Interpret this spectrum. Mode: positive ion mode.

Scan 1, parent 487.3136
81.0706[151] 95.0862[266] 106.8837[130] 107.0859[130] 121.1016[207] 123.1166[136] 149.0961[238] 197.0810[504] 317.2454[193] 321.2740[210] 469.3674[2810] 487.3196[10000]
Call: Fragments with one fitting formula: 121.1016 C9H13+, 95.0862 C7H11+, 81.0706 C6H9+. It comes off at 10.4 min.

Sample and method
Organism or sample type: Mus musculus
MS platform: Q Exactive
Preparation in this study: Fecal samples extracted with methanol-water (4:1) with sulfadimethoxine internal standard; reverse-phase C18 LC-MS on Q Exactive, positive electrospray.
Health: healthy
Material: feces
Method: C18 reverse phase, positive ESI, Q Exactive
Time: day 96
Treatment: normal chow diet (control)
Extract: methanol-water (4:1)
Dataset: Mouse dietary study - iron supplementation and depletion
